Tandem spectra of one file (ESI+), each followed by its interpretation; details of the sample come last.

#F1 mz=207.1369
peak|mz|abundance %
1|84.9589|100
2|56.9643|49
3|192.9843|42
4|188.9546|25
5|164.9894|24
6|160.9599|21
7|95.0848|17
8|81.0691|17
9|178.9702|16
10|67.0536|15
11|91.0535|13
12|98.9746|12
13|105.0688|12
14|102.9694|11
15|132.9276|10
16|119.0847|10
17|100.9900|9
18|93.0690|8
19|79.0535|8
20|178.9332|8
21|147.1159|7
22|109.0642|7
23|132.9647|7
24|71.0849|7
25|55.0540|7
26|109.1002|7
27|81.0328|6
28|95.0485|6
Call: Assigned ions: 95.0848 C7H11+, 81.0691 C6H9+. Best ion formula, uncertain: C13H19O2+. Some main peaks are unassigned, so the spectrum may be mixed. tR 0.8 min.

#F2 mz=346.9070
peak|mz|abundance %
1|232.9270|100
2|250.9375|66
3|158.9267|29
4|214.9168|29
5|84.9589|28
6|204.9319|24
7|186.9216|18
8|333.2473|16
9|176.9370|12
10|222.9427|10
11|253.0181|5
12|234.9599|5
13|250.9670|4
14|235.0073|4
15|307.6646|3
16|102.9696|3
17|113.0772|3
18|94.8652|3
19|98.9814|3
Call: Reads as inorganic or metal-containing ion. Confidence 0.80. tR 0.8 min.

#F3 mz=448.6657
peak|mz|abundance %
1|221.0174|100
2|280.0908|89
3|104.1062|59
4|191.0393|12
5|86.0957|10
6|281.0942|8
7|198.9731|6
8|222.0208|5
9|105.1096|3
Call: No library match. No formula scored well. By mass alone: 104.1062 C5H14NO+, 86.0957 C5H12N+. Often a marker: 104.1062 (choline); isomers are possible. tR 1.0 min.

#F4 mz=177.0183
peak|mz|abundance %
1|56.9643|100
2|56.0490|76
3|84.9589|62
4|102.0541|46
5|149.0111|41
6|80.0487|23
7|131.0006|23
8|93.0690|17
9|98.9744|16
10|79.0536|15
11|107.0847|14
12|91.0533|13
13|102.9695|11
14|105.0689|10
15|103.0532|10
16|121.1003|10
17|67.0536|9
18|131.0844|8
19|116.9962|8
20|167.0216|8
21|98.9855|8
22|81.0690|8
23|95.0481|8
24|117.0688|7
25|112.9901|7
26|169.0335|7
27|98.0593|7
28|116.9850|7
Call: Probably not a sample metabolite as such: calcium adduct ion, CaC4H8N3ONa+. Confidence 0.84. tR 1.5 min.

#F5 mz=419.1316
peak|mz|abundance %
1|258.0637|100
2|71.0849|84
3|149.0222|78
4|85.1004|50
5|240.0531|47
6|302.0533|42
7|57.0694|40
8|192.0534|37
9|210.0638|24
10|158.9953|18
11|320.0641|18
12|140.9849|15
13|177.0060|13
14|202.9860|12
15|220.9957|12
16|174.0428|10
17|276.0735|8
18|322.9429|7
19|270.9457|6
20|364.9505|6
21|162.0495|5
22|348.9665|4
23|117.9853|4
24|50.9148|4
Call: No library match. No formula scored well. By mass alone: 85.1004 C6H13+, 71.0849 C5H11+, 57.0694 C4H9+. tR 1.6 min.

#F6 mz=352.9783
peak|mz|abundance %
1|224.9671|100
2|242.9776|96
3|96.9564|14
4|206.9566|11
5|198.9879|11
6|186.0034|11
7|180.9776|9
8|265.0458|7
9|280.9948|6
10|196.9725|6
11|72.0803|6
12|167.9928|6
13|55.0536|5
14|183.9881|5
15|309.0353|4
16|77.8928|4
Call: Reads as inorganic or metal-containing ion. Confidence 0.80. tR 1.6 min.

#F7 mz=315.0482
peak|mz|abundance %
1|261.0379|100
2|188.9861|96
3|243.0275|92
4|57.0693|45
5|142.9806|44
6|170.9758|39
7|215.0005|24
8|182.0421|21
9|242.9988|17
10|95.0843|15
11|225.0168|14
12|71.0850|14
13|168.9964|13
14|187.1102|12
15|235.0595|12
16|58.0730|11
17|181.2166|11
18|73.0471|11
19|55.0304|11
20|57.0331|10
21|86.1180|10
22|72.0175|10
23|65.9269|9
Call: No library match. No formula scored well. By mass alone: 95.0843 C7H11+, 71.0850 C5H11+, 57.0693 C4H9+, 57.0331 C3H5O+. tR 1.9 min.

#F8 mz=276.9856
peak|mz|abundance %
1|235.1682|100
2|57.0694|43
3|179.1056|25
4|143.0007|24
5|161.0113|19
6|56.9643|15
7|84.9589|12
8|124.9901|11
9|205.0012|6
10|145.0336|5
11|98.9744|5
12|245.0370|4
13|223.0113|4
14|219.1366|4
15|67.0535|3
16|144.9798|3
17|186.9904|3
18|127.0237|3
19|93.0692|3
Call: Probably not a sample metabolite as such: calcium adduct ion, CaC7H9O9+. A better scan would help confirm this. Confidence 0.79. tR 2.3 min.

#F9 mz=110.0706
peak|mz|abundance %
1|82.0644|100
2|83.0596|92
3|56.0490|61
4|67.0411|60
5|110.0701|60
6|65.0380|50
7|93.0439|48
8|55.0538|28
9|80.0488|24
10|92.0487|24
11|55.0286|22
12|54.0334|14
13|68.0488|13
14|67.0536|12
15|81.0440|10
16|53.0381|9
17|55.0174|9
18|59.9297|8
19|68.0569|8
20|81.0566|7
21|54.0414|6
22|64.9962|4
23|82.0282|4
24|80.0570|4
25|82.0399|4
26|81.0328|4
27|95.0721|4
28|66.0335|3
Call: The ion is C5H8N3+. Possibly formed in the source. Confidence 1.00. tR 2.9 min.

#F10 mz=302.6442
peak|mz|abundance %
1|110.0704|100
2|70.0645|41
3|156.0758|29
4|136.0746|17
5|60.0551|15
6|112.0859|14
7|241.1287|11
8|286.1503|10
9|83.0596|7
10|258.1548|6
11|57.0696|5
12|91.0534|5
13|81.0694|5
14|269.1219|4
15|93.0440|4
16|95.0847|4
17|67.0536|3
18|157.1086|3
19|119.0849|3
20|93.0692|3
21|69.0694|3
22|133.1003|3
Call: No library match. No formula scored well. By mass alone: 91.0534 C7H7+, 83.0596 C4H7N2+, 81.0694 C6H9+, 70.0645 C4H8N+, 57.0696 C4H9+. Often a marker: 70.0645 (proline immonium); isomers are possible. tR 3.2 min.

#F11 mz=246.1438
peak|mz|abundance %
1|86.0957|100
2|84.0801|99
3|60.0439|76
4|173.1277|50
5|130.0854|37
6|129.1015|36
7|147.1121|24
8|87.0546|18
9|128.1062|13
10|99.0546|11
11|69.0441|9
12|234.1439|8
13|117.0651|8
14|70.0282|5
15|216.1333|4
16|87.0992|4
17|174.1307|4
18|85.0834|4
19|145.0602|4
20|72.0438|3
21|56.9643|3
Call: C10H20N3O4+; most likely C10H19N3O4 as [M+H]+. No structure assigned. Confidence 0.90. tR 3.7 min.

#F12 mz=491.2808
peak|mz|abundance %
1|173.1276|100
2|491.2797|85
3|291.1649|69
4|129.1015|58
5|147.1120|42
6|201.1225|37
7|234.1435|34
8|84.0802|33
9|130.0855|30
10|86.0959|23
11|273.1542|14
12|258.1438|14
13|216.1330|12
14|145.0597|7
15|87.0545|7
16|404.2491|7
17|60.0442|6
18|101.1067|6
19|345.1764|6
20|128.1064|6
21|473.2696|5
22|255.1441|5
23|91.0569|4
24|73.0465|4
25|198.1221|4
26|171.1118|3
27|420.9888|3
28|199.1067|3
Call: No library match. Formula candidates: C20H39N6O8+ (score 0.21, explains 100%). By mass alone: 173.1276 C8H17N2O2+, 147.1120 C6H15N2O2+, 145.0597 C5H9N2O3+, 130.0855 C6H12NO2+, 129.1015 C6H13N2O+, 87.0545 C3H7N2O+, 86.0959 C5H12N+, 84.0802 C5H10N+. Often a marker: 86.0959 (leucine or isoleucine immonium), 84.0802 (lysine or pipecolate immonium); isomers are possible. tR 3.7 min.

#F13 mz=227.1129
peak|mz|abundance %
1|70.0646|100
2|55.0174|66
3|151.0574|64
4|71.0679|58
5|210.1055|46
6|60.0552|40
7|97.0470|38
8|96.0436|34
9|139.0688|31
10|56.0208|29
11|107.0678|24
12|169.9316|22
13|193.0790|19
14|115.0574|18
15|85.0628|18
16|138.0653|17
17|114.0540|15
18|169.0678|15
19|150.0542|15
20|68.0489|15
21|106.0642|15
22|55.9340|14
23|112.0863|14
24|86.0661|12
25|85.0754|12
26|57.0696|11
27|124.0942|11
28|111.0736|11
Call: Best ion formula, uncertain: C9H15N4O3+. Possibly formed in the source. tR 4.4 min.

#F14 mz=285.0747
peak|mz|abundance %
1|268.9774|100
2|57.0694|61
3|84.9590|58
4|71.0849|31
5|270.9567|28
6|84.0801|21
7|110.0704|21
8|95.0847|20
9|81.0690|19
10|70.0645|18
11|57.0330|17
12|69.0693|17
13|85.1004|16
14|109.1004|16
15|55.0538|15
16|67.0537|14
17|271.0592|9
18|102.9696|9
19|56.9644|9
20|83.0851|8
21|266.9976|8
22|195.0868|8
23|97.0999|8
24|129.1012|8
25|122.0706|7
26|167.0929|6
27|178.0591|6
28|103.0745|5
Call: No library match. No formula scored well. By mass alone: 110.0704 C5H8N3+, 84.0801 C5H10N+, 81.0690 C6H9+, 71.0849 C5H11+, 70.0645 C4H8N+, 69.0693 C5H9+, 57.0694 C4H9+, 57.0330 C3H5O+. Often a marker: 110.0704 (histidine immonium), 84.0801 (lysine or pipecolate immonium), 70.0645 (proline immonium); isomers are possible. tR 5.3 min.

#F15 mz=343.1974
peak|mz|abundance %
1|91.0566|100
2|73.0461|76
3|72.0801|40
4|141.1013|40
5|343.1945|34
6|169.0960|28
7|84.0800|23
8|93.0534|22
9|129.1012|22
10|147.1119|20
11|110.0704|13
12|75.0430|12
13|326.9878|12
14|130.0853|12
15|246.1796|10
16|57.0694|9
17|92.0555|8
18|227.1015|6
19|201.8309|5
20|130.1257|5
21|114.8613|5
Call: Best ion formula, uncertain: C15H27N4O5+. Possibly formed in the source. Confidence 0.81. tR 5.5 min.

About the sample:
Source: Homo sapiens
Acquired on: Orbitrap Fusion Lumos
Group: suite 3 material A
Method: C18 HSS T3, positive mode
Extract: cold ethanol protein precipitation
Material: plasma (NIST RM 8231 suite)
Data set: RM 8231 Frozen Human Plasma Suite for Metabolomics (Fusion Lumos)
